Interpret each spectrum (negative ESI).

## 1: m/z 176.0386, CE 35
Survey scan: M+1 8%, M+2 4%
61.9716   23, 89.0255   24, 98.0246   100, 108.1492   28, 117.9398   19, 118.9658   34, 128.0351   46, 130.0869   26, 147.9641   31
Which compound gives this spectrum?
Tentatively N-formyl-l-methionine, CSCCC(NC=O)C(=O)O (C6H11NO3S, [M-H]-). Observed at 315 s.

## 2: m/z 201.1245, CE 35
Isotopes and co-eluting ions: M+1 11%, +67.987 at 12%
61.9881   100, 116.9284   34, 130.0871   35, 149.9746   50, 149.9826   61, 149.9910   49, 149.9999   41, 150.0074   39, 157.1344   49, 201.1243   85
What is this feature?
Composition C9H17N2O3-; not identified further. A better scan would help confirm this. Much of the strong signal is not assigned to this ion. Observed at 285 s.

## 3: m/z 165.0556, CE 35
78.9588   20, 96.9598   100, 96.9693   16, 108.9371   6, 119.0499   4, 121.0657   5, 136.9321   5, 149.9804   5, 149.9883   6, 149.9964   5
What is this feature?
Composition C9H9O3-; not identified further. Much of the strong signal is not assigned to this ion. The spectrum may be mixed. Observed at 281 s.

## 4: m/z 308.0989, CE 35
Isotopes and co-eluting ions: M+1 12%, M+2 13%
87.0085   100 C3H3O3-, 98.0609   15 C5H8NO-, 128.0354   5 C5H6NO3-, 149.9676   5 C2NO7-, 149.9760   6, 149.9836   12, 149.9923   9, 150.0000   8, 170.0457   11 C7H8NO4-, 272.2062   5
Identity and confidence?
Tentatively N-acetylneuraminate, CC(=O)NC1C(O)CC(O)(C(=O)O)OC1C(O)C(O)CO (C11H19NO9, [M-H]-). Class: Organooxygen compounds. Estimated probability 0.65. Observed at 283 s.
Ranked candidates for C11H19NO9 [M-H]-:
N-acetylneuraminate, CC(=O)NC1C(O)CC(O)(C(=O)O)OC1C(O)C(O)CO, p=0.65
Aceneuramic acid, CC(=O)NC(C(O)CC(=O)C(=O)O)C(O)C(O)C(O)CO, p=0.06
none of these, p=0.29

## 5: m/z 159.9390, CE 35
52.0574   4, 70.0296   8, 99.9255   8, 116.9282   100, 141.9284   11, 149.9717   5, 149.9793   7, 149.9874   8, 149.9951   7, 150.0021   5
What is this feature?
Reads as inorganic or metal-containing ion. Estimated probability 0.80. Observed at 280 s.

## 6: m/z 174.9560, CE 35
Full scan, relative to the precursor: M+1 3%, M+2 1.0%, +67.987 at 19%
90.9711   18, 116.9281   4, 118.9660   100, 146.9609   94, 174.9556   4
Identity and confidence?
Likely calcium adduct ion: CaC3H3O6-. Estimated probability 0.89. Observed at 307 s.

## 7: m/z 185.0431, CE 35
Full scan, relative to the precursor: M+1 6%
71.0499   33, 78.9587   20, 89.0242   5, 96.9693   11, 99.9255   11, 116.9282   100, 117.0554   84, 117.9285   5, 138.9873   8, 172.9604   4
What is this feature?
Composition C6H10NaO5-; not identified further. This ion alone may not settle the call. Much of the strong signal is not assigned to this ion. Observed at 318 s.

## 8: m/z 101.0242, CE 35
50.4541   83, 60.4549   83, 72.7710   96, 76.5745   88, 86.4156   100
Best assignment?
Tentative composition C4H5O3-. A better scan would help confirm this. Much of the strong signal is not assigned to this ion. The spectrum may be mixed. Observed at 308 s.

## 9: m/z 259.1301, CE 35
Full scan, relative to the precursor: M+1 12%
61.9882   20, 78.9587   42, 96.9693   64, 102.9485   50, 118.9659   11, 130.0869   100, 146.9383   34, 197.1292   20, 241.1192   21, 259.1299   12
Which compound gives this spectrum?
Composition C11H19N2O5-; not identified further. Much of the strong signal is not assigned to this ion. Observed at 295 s.

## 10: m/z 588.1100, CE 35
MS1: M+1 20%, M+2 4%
78.9587   19 O3P-, 96.9692   10 H2O4P-, 111.0197   8 C4H3N2O2-, 133.0152   20, 150.0418   100 C5H4N5O-, 211.0011   16 C5H8O7P-, 323.0276   3, 344.0406   7, 362.0500   3, 588.1093   16 precursor
What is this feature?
C19H23N7O13P-; most likely C19H24N7O13P as [M-H]-. No structure assigned. Class: Purine nucleotides. Estimated probability 0.79. Observed at 308 s.
Ranked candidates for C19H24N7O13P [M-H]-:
Nc1nc2c(ncn2C2OC(CO)C(OP(=O)(O)OCC3OC(n4ccc(=O)[nH]c4=O)C(O)C3O)C2O)c(=O)[nH]1, p=0.30
Nc1nc2c(ncn2C2OC(COP(=O)(O)OC3C(CO)OC(n4ccc(=O)[nH]c4=O)C3O)C(O)C2O)c(=O)[nH]1, p=0.09
N=c1nc(O)c2ncn(C3OC(COP(=O)(O)OC4C(O)C(CO)OC4n4ccc(O)nc4=O)C(O)C3O)c2[nH]1, p=0.07
none of these, p=0.54

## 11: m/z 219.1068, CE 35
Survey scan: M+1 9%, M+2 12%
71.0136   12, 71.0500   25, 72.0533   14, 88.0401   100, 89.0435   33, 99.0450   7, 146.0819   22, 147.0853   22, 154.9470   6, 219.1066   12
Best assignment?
C9H16NO5-; most likely C9H17NO5 as [M-H]-. No structure assigned. Class: Carboxylic acids and derivatives. What was isolated is the M+1 isotope of that ion. Estimated probability 0.87. Observed at 297 s.

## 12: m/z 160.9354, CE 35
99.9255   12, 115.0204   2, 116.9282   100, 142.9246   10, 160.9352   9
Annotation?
Reads as inorganic or metal-containing ion. Estimated probability 0.80. Observed at 316 s.

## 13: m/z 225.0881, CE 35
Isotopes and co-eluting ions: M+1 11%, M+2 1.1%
54.9920   9, 59.0136   23 C2H3O2-, 71.0135   12 C3H3O2-, 82.0295   100 C4H4NO-, 89.0242   34 C3H5O3-, 91.9120   31, 112.0401   16 C5H6NO2-, 135.9020   25, 181.0979   69 C9H13N2O2- (loss of CO2), 225.0876   45 precursor
What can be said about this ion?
[M-H]- of C10H14N2O4; probably PyroGlu-Pro, O=C1CCC(C(=O)N2CCCC2C(=O)O)N1 or a near isomer. Class: Carboxylic acids and derivatives. Estimated probability 0.73. Observed at 285 s.
Ranked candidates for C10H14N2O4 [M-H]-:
PyroGlu-Pro, O=C1CCC(C(=O)N2CCCC2C(=O)O)N1, p=0.46
O=C(O)C1CCC(=O)N1C(=O)C1CCCN1, p=0.09
Cyclo(Pro-Glu), O=C(O)CCC1NC(=O)C2CCCN2C1=O, p=0.05
none of these, p=0.40

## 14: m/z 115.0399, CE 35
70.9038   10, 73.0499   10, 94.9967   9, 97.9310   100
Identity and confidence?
Composition C5H7O3-; not identified further. A better scan would help confirm this. Much of the strong signal is not assigned to this ion. The spectrum may be mixed. Observed at 313 s.

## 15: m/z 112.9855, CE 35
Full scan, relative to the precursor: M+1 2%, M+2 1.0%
57.2333   3, 68.9954   100 CF3- (loss of CO2), 69.0343   8, 82.6158   3, 84.9904   9 CF3O- (loss of CO), 87.5620   3
What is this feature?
Likely Trifluoroacetic acid, O=C(O)C(F)(F)F (C2HF3O2, [M-H]-). Class: Carboxylic acids and derivatives. Estimated probability 0.81. Observed at 291 s.
Ranked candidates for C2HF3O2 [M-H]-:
Trifluoroacetic acid, O=C(O)C(F)(F)F, p=0.81
none of these, p=0.19

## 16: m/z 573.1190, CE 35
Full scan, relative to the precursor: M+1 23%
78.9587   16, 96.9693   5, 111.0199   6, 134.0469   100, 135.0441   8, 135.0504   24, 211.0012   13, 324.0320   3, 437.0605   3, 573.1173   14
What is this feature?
[M-H]- of C19H24N7O12P; a weak lead is Nc1ncnc2c1ncn2C1OC(COP(=O)(O)OCC2OC(n3ccc(=O)[nH]c3=O)C(O)C2O)C(O)C1O or something close to it. What was isolated is the M+1 isotope of that ion. Estimated probability 0.51. Observed at 290 s.

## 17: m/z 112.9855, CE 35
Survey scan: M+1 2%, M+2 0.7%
51.9398   2, 51.9914   2, 55.0581   2, 56.9742   2, 67.0105   2, 68.9954   100 CF3- (loss of CO2), 69.0344   4, 84.9904   8 CF3O- (loss of CO), 95.9519   3, 112.9853   5 precursor
Which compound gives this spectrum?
Likely Trifluoroacetic acid, O=C(O)C(F)(F)F (C2HF3O2, [M-H]-). Class: Carboxylic acids and derivatives. Estimated probability 0.81. Observed at 317 s.
Ranked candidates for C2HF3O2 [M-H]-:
Trifluoroacetic acid, O=C(O)C(F)(F)F, p=0.81
none of these, p=0.19

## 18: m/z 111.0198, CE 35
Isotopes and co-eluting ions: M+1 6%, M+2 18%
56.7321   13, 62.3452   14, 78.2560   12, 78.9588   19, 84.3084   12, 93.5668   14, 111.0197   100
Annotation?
Composition C4H3N2O2-; not identified further. May be an in-source fragment. Observed at 295 s.

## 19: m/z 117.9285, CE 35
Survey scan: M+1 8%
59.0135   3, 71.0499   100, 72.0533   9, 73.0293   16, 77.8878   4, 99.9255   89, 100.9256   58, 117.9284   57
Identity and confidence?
Reads as inorganic or metal-containing ion. Estimated probability 0.80. Observed at 314 s.

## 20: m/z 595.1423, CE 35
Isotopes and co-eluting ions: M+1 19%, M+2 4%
78.9587   6 O3P-, 134.0469   100 C5H4N5-, 192.9904   2, 211.0012   2, 328.0444   3, 595.1420   8 precursor
What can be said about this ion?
[M-H]- of C20H25N10O10P; a weak lead is Nc1ncnc2c1ncn2C1OC(COP(=O)(O)OC2C(CO)OC(n3cnc4c(N)ncnc43)C2O)C(O)C1O or something close to it. Class: Purine nucleotides. Estimated probability 0.53. Observed at 281 s.
Ranked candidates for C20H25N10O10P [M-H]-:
Nc1ncnc2c1ncn2C1OC(COP(=O)(O)OC2C(CO)OC(n3cnc4c(N)ncnc43)C2O)C(O)C1O, p=0.41
Nc1ncnc2c1ncn2C1OC(COP(=O)(O)OCC2OC(n3cnc4c(N)ncnc43)C(O)C2O)C(O)C1O, p=0.09
Nc1ncnc2c1ncn2C1OC(COP(=O)(O)OC2C(O)C(CO)OC2n2cnc3c(N)ncnc32)C(O)C1O, p=0.08
COC1OC(n2cnc3c(N)ncnc32)C(O)C1OP(=O)(O)OCC1OC(n2cnc3c(N)ncnc32)C(O)C1O, p=0.06
none of these, p=0.36

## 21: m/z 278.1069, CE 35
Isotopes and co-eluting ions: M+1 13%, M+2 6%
149.9667   12, 149.9745   15, 149.9832   18, 149.9905   17, 149.9993   16, 150.0063   9, 178.2024   10, 187.8814   17, 191.0747   100 C8H15O3S- (loss of C3H5NO2), 204.7816   8
Which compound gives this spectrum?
Tentative composition C11H20NO5S-. Class: Carboxylic acids and derivatives. Estimated probability 0.68. Observed at 290 s.

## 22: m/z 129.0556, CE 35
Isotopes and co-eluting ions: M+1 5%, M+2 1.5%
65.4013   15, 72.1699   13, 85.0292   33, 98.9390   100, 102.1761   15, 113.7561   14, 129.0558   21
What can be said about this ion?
Tentative composition C6H9O3-. A better scan would help confirm this. Much of the strong signal is not assigned to this ion. Observed at 284 s.

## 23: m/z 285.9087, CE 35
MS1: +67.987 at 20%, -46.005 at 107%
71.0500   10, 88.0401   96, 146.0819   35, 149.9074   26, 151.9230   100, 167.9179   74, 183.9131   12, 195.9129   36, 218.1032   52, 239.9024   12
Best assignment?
Reads as inorganic or metal-containing ion. Estimated probability 0.80. Observed at 294 s.

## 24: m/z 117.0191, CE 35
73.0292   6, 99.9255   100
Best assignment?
Composition C4H5O4-; not identified further. Much of the strong signal is not assigned to this ion. The spectrum may be mixed. Observed at 308 s.

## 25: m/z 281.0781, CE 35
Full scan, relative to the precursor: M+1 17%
84.0448   10 C4H6NO-, 108.0452   100 C6H6NO-, 128.0349   75 C5H6NO3-, 152.0349   60 C7H6NO3-, 154.2002   12, 216.9218   25, 219.0770   33 C11H11N2O3- (loss of CH2O3), 237.0880   15 C11H13N2O4- (loss of CO2), 263.0667   29 C12H11N2O5- (loss of H2O), 281.0771   66 precursor
What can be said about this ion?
Tentatively NC(CCC(=O)Nc1ccc(O)c(C(=O)O)c1)C(=O)O (C12H14N2O6, [M-H]-). Class: Carboxylic acids and derivatives. Estimated probability 0.61. Observed at 283 s.
Ranked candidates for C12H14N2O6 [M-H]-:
NC(CCC(=O)Nc1ccc(O)c(C(=O)O)c1)C(=O)O, p=0.61
none of these, p=0.39

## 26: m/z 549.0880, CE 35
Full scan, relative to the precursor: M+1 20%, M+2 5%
78.9587   15 O3P-, 96.9692   9 H2O4P-, 111.0197   100 C4H3N2O2-, 192.9906   5 C5H6O6P-, 211.0011   12 C5H8O7P-, 305.0182   3, 323.0286   7 C9H12N2O9P-, 437.0597   10 C14H18N2O12P-, 549.0860   15 precursor
Identity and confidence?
Tentatively Uridylyl-(3',5')-uridine, O=c1ccn(C2OC(COP(=O)(O)OC3C(CO)OC(n4ccc(=O)[nH]c4=O)C3O)C(O)C2O)c(=O)[nH]1 (C18H23N4O14P, [M-H]-). Class: Pyrimidine nucleotides. Estimated probability 0.62. Observed at 294 s.
Ranked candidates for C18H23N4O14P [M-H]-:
Uridylyl-(3',5')-uridine, O=c1ccn(C2OC(COP(=O)(O)OC3C(CO)OC(n4ccc(=O)[nH]c4=O)C3O)C(O)C2O)c(=O)[nH]1, p=0.62
O=c1ccn(C2OC(COP(=O)(O)OC3C(O)C(CO)OC3n3ccc(=O)[nH]c3=O)C(O)C2O)c(=O)[nH]1, p=0.12
O=c1ccn(C2OC(COP(=O)(O)OCC3OC(n4ccc(=O)[nH]c4=O)C(O)C3O)C(O)C2O)c(=O)[nH]1, p=0.03
none of these, p=0.23

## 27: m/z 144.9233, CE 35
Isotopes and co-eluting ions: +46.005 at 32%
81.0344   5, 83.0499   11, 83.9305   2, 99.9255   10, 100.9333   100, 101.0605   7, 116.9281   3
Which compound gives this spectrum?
Reads as inorganic or metal-containing ion. Estimated probability 0.80. Observed at 318 s.

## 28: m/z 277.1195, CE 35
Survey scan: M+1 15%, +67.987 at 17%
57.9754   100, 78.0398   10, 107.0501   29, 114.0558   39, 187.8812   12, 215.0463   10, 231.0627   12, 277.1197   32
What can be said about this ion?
Composition C14H17N2O4-; not identified further. A better scan would help confirm this. Much of the strong signal is not assigned to this ion. Observed at 297 s.

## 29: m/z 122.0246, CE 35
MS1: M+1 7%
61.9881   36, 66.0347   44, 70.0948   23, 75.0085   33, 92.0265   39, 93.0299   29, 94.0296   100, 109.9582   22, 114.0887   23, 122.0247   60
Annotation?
Tentative composition C6H4NO2-. Observed at 287 s.

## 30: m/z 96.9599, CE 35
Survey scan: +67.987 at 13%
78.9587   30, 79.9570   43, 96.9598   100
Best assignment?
Reads as inorganic or metal-containing ion. A better scan would help confirm this. Estimated probability 0.78. Observed at 307 s.

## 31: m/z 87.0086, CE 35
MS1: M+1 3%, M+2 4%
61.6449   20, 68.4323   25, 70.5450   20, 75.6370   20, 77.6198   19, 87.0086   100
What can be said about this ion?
Tentative composition C3H3O3-. May be an in-source fragment. Much of the strong signal is not assigned to this ion. Observed at 316 s.

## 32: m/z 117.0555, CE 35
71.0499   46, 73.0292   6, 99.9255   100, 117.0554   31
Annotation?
Composition C5H9O3-; not identified further. The spectrum may be mixed. Observed at 316 s.

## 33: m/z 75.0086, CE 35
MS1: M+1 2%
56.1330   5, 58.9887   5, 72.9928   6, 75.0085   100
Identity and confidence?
Composition C2H3O3-; not identified further. A better scan would help confirm this. Observed at 318 s.

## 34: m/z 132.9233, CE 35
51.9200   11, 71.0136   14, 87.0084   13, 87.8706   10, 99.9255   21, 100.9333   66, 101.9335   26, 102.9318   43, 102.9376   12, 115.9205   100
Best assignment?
Reads as inorganic or metal-containing ion. Estimated probability 0.80. Observed at 294 s.

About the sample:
Source: Homo sapiens
Mass spectrometer: Thermo Fusion Tribrid Orbitrap
Study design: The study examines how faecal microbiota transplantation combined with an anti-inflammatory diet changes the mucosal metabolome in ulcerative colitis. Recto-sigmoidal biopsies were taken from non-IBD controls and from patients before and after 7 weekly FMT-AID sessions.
Material: colon biopsy
Treatment: before FMT-AID
Clinical group: ulcerative colitis
Sample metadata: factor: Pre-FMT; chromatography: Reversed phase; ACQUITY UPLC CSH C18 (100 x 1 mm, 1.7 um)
Data set: Assessment of the effects of Faecal microbiota transplantation with anti-inflammatory diet (FMT-AID) on mucosal metabolome in patients with ulcerative colitis.
